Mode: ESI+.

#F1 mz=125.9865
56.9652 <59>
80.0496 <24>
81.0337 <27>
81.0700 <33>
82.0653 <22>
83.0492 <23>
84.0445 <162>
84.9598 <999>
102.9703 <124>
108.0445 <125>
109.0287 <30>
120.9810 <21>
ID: Likely calcium adduct ion: CaC3H4NO2+. RT 4.3 min.

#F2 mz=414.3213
67.0545 <101> "C5H7+"
73.0651 <84> "C4H9O+"
81.0336 <130> "C5H5O+"
81.0701 <134> "C6H9+"
93.0698 <134> "C7H9+"
95.0491 <95> "C6H7O+"
95.0855 <132> "C7H11+"
99.0440 <161> "C5H7O2+"
107.0856 <116> "C8H11+"
109.1013 <85> "C8H13+"
113.0598 <88> "C6H9O2+"
119.0858 <74> "C9H11+"
121.1013 <124> "C9H13+"
125.0600 <80> "C7H9O2+"
125.0964 <90> "C8H13O+"
131.0859 <73> "C10H11+"
133.1016 <118> "C10H13+"
135.1171 <88> "C10H15+"
147.1172 <77> "C11H15+"
183.1383 <370> "C11H19O2+"
193.1228 <128> "C12H17O2+"
197.1175 <132> "C11H17O3+"
209.1174 <999> "C12H17O3+"
210.1208 <146>
211.1328 <119> "C12H19O3+"
361.2378 <116>
379.2480 <325>
380.2510 <84>
ID: Best ion formula, uncertain: C23H44NO5+. RT 4.3 min.
Candidates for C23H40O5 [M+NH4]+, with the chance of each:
- Pimilprost, CCCCC(C)CC(O)C=CC1C(O)CC2CC(CCOCC(=O)OC)CC21, p=0.10
- none of these, p=0.90

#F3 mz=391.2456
57.0704 <71> "C4H9+"
67.0545 <16>
69.0337 <16>
71.0858 <89> "C5H11+"
93.0698 <25>
95.0856 <34> "C7H11+"
99.0804 <26>
105.0698 <15>
107.0855 <20>
109.1013 <18>
113.0598 <676> "C6H9O2+"
114.0631 <21>
119.0858 <15>
121.1013 <28> "C9H13+"
123.0807 <17>
125.0964 <20>
149.0234 <591> "C8H5O3+"
149.1326 <18>
150.0269 <37>
167.0339 <47> "C8H7O4+"
265.1411 <35> "C13H22NaO4+ (loss of C8H14O)"
277.2162 <21>
283.1516 <25>
331.2241 <341> "C19H32NaO3+ (loss of C2H4O2)"
332.2276 <86>
333.2397 <161> "C19H34NaO3+ (loss of C2H2O2)"
375.2516 <15>
391.2454 <999> "precursor"
ID: C21H36NaO5+; most likely C21H36O5 as [M+Na]+. No structure assigned. RT 4.3 min.
Candidates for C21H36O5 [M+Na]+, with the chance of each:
- 1,2r-diacetoxy-4r-hydroxy-n-heptadeca-16-yne, C#CCCCCCCCCCCCC(O)CC(COC(C)=O)OC(C)=O, p=0.10
- [(2R,4R)-2-acetyloxy-1-hydroxyheptadec-16-yn-4-yl] acetate, C#CCCCCCCCCCCCC(CC(CO)OC(C)=O)OC(C)=O, p=0.10
- 1,4r-diacetoxy-2r-hydroxy-n-heptadec-16-yne, C#CCCCCCCCCCCCC(CC(O)COC(C)=O)OC(C)=O, p=0.04
- none of these, p=0.76

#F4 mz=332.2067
67.0545 <331> "C5H7+"
69.0702 <179> "C5H9+"
71.0494 <179> "C4H7O+"
71.0858 <217> "C5H11+"
79.0544 <162> "C6H7+"
81.0336 <208> "C5H5O+"
81.0700 <616> "C6H9+"
83.0857 <162> "C6H11+"
93.0699 <242> "C7H9+"
95.0491 <164> "C6H7O+"
95.0855 <569> "C7H11+"
97.1012 <226> "C7H13+"
99.0806 <169> "C6H11O+"
107.0492 <173> "C7H7O+"
107.0855 <328> "C8H11+"
109.1013 <376> "C8H13+"
113.0598 <843> "C6H9O2+"
121.1014 <390> "C9H13+"
123.1170 <180> "C9H15+"
125.0964 <370> "C8H13O+"
133.1016 <226> "C10H13+ (loss of C6H17NO6)"
135.1172 <179> "C10H15+ (loss of C6H15NO6)"
143.1069 <999> "C8H15O2+ (loss of C8H15NO4)"
149.0598 <693> "C9H9O2+ (loss of C7H21NO4)"
177.1641 <221> "C13H21+ (loss of C3H9NO6)"
178.1673 <419>
219.1378 <154> "C14H19O2+ (loss of C2H11NO4)"
279.2318 <225>
ID: Best ion formula, uncertain: C16H30NO6+. A better scan would help confirm this. RT 4.3 min.

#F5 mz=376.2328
67.0545 <52> "C5H7+"
69.0702 <40> "C5H9+"
79.0544 <59> "C6H7+"
81.0700 <102> "C6H9+"
83.0856 <23>
93.0699 <98> "C7H9+"
95.0855 <116> "C7H11+"
97.0648 <33>
97.1013 <24>
105.0336 <99> "C7H5O+"
107.0856 <60> "C8H11+"
109.1013 <59> "C8H13+"
119.0859 <41> "C9H11+"
121.1014 <124> "C9H13+"
125.0964 <27>
133.1015 <64> "C10H13+"
135.1170 <58> "C10H15+"
137.0964 <22>
147.1171 <23>
149.0234 <89> "C8H5O3+"
149.0598 <999> "C9H9O2+"
149.1324 <24>
150.0632 <94>
151.1118 <30>
155.1069 <66> "C9H15O2+"
193.0500 <721> "C10H9O4+ (loss of C8H25NO3)"
194.0534 <87>
227.1274 <34>
ID: Best ion formula, uncertain: C18H34NO7+. A better scan would help confirm this. RT 4.3 min.

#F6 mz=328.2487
69.0702 <124> "C5H9+"
81.0700 <198> "C6H9+"
85.0649 <88> "C5H9O+"
93.0699 <100> "C7H9+"
95.0855 <242> "C7H11+"
99.0441 <139> "C5H7O2+"
99.0805 <79> "C6H11O+"
107.0856 <127> "C8H11+"
109.1013 <109> "C8H13+"
113.0598 <81> "C6H9O2+"
113.0962 <88> "C7H13O+"
119.0856 <75> "C9H11+"
121.0286 <186> "C7H5O2+"
121.1014 <298> "C9H13+"
123.0806 <114> "C8H11O+"
125.0964 <143> "C8H13O+"
133.1015 <78> "C10H13+ (loss of C8H21NO4)"
135.1171 <160> "C10H15+ (loss of C8H19NO4)"
137.1329 <93> "C10H17+ (loss of C8H17NO4)"
139.1121 <93> "C9H15O+ (loss of C9H19NO3)"
143.1069 <82> "C8H15O2+ (loss of C10H19NO2)"
149.0598 <577> "C9H9O2+ (loss of C9H25NO2)"
149.1326 <157> "C11H17+ (loss of C7H17NO4)"
165.0547 <575> "C9H9O3+ (loss of C9H25NO)"
177.1639 <999> "C13H21+ (loss of C5H13NO4)"
178.1673 <146>
277.2162 <240>
295.2264 <150>
ID: Best ion formula, uncertain: C18H34NO4+. RT 4.3 min.

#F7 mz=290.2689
56.0500 <50> "C3H6N+"
57.0704 <93> "C4H9+"
58.0656 <33> "C3H8N+"
69.0702 <56> "C5H9+"
71.0859 <37> "C5H11+"
74.0602 <59> "C3H8NO+"
81.0700 <63> "C6H9+"
83.0857 <48> "C6H11+"
85.0649 <67> "C5H9O+"
93.0699 <37> "C7H9+ (loss of C9H27NO3)"
95.0856 <54> "C7H11+ (loss of C9H25NO3)"
97.1012 <37> "C7H13+ (loss of C9H23NO3)"
99.0440 <29> "C5H7O2+ (loss of C11H29NO)"
107.0856 <35> "C8H11+ (loss of C8H25NO3)"
109.0649 <29> "C7H9O+ (loss of C9H27NO2)"
109.1013 <52> "C8H13+ (loss of C8H23NO3)"
121.1014 <41> "C9H13+ (loss of C7H23NO3)"
122.0814 <68> "C4H12NO3+ (loss of C12H24)"
123.0806 <34> "C8H11O+ (loss of C8H25NO2)"
135.0805 <36>
139.0758 <43>
147.0808 <31>
166.0861 <75>
217.1953 <35>
242.2478 <331> "C15H32NO+ (loss of CH4O2)"
243.2514 <64>
273.1867 <50>
290.2690 <999> "precursor"
ID: Best ion formula, uncertain: C16H36NO3+. RT 4.4 min.

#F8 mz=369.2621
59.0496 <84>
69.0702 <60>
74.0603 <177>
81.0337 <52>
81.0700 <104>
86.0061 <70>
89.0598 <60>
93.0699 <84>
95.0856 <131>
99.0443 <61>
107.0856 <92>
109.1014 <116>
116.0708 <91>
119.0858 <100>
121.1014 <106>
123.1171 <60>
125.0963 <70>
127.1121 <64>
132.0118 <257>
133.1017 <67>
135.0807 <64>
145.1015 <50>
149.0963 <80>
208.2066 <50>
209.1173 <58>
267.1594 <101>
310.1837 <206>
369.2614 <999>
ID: Fragments with one fitting formula: 149.0963 C10H13O+, 145.1015 C11H13+, 135.0807 C9H11O+, 133.1017 C10H13+, 127.1121 C8H15O+, 125.0963 C8H13O+, 123.1171 C9H15+, 121.1014 C9H13+, 119.0858 C9H11+, 116.0708 C5H10NO2+, 109.1014 C8H13+, 107.0856 C8H11+, 99.0443 C5H7O2+, 95.0856 C7H11+, 93.0699 C7H9+, 89.0598 C4H9O2+, 81.0700 C6H9+, 81.0337 C5H5O+, 74.0603 C3H8NO+, 69.0702 C5H9+, 59.0496 C3H7O+. RT 4.4 min.

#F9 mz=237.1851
59.0496 <459> "C3H7O+ (loss of C12H18O)"
67.0546 <173> "C5H7+ (loss of C10H18O2)"
69.0702 <123> "C5H9+ (loss of C10H16O2)"
71.0494 <199> "C4H7O+ (loss of C11H18O)"
81.0701 <290> "C6H9+ (loss of C9H16O2)"
87.0441 <178> "C4H7O2+ (loss of C11H18)"
89.0597 <573>
90.9766 <142>
93.0699 <215> "C7H9+ (loss of C8H16O2)"
95.0855 <351> "C7H11+ (loss of C8H14O2)"
105.0336 <913> "C7H5O+ (loss of C8H20O)"
105.0700 <153> "C8H9+ (loss of C7H16O2)"
107.0856 <236> "C8H11+ (loss of C7H14O2)"
109.0648 <202> "C7H9O+ (loss of C8H16O)"
109.1013 <257> "C8H13+ (loss of C7H12O2)"
119.0859 <153> "C9H11+ (loss of C6H14O2)"
121.1015 <153> "C9H13+ (loss of C6H12O2)"
125.0964 <180> "C8H13O+ (loss of C7H12O)"
127.1119 <380> "C8H15O+ (loss of C7H10O)"
133.0861 <211>
133.1015 <293> "C10H13+ (loss of C5H12O2)"
143.1069 <184> "C8H15O2+ (loss of C7H10)"
145.1015 <152>
151.1119 <478> "C10H15O+ (loss of C5H10O)"
155.1068 <136> "C9H15O2+ (loss of C6H10)"
161.1325 <179> "C12H17+ (loss of C3H8O2)"
163.0753 <999>
237.1848 <176> "precursor"
ID: C15H25O2+; most likely C15H24O2 as [M+H]+. No structure assigned. RT 4.4 min.

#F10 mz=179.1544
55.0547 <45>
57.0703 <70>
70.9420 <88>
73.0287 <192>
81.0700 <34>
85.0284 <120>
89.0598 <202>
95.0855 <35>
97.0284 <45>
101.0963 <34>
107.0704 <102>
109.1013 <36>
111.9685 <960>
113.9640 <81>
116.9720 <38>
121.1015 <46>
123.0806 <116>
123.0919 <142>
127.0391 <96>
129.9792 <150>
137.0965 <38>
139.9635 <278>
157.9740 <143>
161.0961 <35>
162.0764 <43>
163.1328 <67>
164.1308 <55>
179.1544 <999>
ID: Ion formula C11H19N2+; adduct and structure open. A better scan would help confirm this. Some main peaks are unassigned, so the spectrum may be mixed. RT 4.4 min.

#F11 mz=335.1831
55.0547 <35> "C4H7+"
60.0448 <107>
67.0546 <98> "C5H7+"
69.0702 <31> "C5H9+"
71.0494 <28> "C4H7O+"
71.0858 <31> "C5H11+"
79.0543 <53> "C6H7+"
81.0336 <51> "C5H5O+"
81.0700 <146> "C6H9+"
83.0492 <214> "C5H7O+"
85.0648 <36> "C5H9O+"
91.0541 <34> "C7H7+"
93.0699 <88> "C7H9+"
95.0491 <46> "C6H7O+"
95.0855 <135> "C7H11+"
105.0699 <28> "C8H9+"
107.0856 <66> "C8H11+"
109.1014 <76> "C8H13+"
119.0857 <40> "C9H11+"
121.1012 <55> "C9H13+"
131.0857 <28> "C10H11+"
133.1014 <31> "C10H13+"
135.1170 <45> "C10H15+"
137.0965 <36> "C9H13O+ (loss of C8H15NaO4)"
147.1170 <35> "C11H15+ (loss of C6H13NaO5)"
161.1324 <31> "C12H17+ (loss of C5H11NaO5)"
278.2477 <63>
335.1830 <999> "precursor"
ID: Best ion formula, uncertain: C17H28NaO5+. A better scan would help confirm this. RT 4.4 min.

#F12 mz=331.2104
55.0547 <121> "C4H7+"
67.0546 <247> "C5H7+"
69.0702 <223> "C5H9+"
71.0858 <166> "C5H11+"
79.0544 <131> "C6H7+"
81.0336 <291> "C5H5O+"
81.0700 <349> "C6H9+"
83.0856 <180> "C6H11+"
93.0699 <189> "C7H9+"
95.0856 <372> "C7H11+"
97.1013 <294> "C7H13+"
107.0856 <210> "C8H11+"
109.1014 <166> "C8H13+"
121.1013 <315> "C9H13+"
125.0964 <466> "C8H13O+"
135.1172 <129> "C10H15+ (loss of C7H16O6)"
139.1121 <163> "C9H15O+ (loss of C8H16O5)"
149.0599 <999> "C9H9O2+ (loss of C8H22O4)"
151.1118 <145> "C10H15O+ (loss of C7H16O5)"
153.0912 <128> "C9H13O2+ (loss of C8H18O4)"
165.0547 <486> "C9H9O3+ (loss of C8H22O3)"
171.1019 <188> "C9H15O3+ (loss of C8H16O3)"
189.1125 <341> "C9H17O4+ (loss of C8H14O2)"
261.1854 <139>
277.2163 <143>
279.1954 <646>
279.2319 <286>
295.2270 <157>
ID: C17H31O6+; most likely C17H30O6 as [M+H]+. No structure assigned. RT 4.4 min.

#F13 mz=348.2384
67.0546 <73> "C5H7+"
69.0702 <71> "C5H9+"
71.0858 <77> "C5H11+"
81.0337 <77> "C5H5O+"
81.0700 <101> "C6H9+"
83.0857 <81> "C6H11+"
93.0700 <68> "C7H9+"
95.0855 <100> "C7H11+"
97.1013 <143> "C7H13+"
105.0335 <70> "C7H5O+"
107.0856 <78> "C8H11+"
109.1014 <68> "C8H13+"
113.0598 <217> "C6H9O2+"
121.0285 <103> "C7H5O2+"
121.1013 <92> "C9H13+"
125.0963 <256> "C8H13O+"
149.0599 <999> "C9H9O2+ (loss of C8H25NO4)"
150.0632 <110>
165.0547 <852> "C9H9O3+ (loss of C8H25NO3)"
166.0581 <86>
171.1017 <134> "C9H15O3+ (loss of C8H19NO3)"
180.1019 <92> "C10H14NO2+ (loss of C7H20O4)"
189.1126 <336> "C9H17O4+ (loss of C8H17NO2)"
218.0813 <84>
277.2169 <60>
286.1801 <108>
295.2264 <105>
332.1862 <75>
ID: C17H34NO6+; most likely C17H30O6 as [M+NH4]+. No structure assigned. RT 4.4 min.

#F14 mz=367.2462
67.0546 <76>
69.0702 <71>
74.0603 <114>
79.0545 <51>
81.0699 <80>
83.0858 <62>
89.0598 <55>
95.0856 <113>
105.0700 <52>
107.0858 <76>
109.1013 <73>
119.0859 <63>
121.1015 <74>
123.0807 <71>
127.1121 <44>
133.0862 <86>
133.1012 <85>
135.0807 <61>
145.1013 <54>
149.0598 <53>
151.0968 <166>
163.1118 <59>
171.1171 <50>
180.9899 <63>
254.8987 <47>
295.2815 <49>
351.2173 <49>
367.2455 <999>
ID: Fragments with one fitting formula: 171.1171 C13H15+, 163.1118 C11H15O+, 151.0968 C6H15O4+, 145.1013 C11H13+, 135.0807 C9H11O+, 133.1012 C10H13+, 133.0862 C6H13O3+, 127.1121 C8H15O+, 123.0807 C8H11O+, 121.1015 C9H13+, 119.0859 C9H11+, 109.1013 C8H13+, 107.0858 C8H11+, 105.0700 C8H9+, 95.0856 C7H11+, 89.0598 C4H9O2+, 83.0858 C6H11+, 81.0699 C6H9+, 79.0545 C6H7+, 74.0603 C3H8NO+, 69.0702 C5H9+, 67.0546 C5H7+. RT 4.4 min.

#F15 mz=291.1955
67.0546 <259> "C5H7+"
71.0859 <355> "C5H11+"
79.0545 <236> "C6H7+"
81.0700 <472> "C6H9+"
93.0700 <583> "C7H9+ (loss of C11H18O3)"
95.0856 <588> "C7H11+ (loss of C11H16O3)"
99.0805 <466> "C6H11O+ (loss of C12H16O2)"
107.0492 <235> "C7H7O+ (loss of C11H20O2)"
107.0857 <469> "C8H11+ (loss of C10H16O3)"
109.0650 <340> "C7H9O+ (loss of C11H18O2)"
109.1014 <514> "C8H13+ (loss of C10H14O3)"
123.0807 <345> "C8H11O+ (loss of C10H16O2)"
125.0964 <360> "C8H13O+ (loss of C10H14O2)"
133.1015 <296> "C10H13+ (loss of C8H14O3)"
135.0808 <315> "C9H11O+ (loss of C9H16O2)"
143.1070 <348> "C8H15O2+ (loss of C10H12O)"
145.1014 <445> "C11H13+ (loss of C7H14O3)"
147.1171 <257> "C11H15+ (loss of C7H12O3)"
149.0963 <312> "C10H13O+ (loss of C8H14O2)"
163.1116 <410> "C11H15O+ (loss of C7H12O2)"
166.0863 <249>
205.1229 <282> "C13H17O2+ (loss of C5H10O)"
245.1901 <319> "C17H25O+ (loss of CH2O2)"
272.2008 <999>
273.1848 <269> "C18H25O2+ (loss of H2O)"
273.2045 <458>
275.2006 <352>
291.1959 <733> "precursor"
ID: Ion formula C18H27O3+; adduct and structure open. RT 4.5 min.

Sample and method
Organism or sample type: Homo sapiens
Instrument: Q Exactive
Study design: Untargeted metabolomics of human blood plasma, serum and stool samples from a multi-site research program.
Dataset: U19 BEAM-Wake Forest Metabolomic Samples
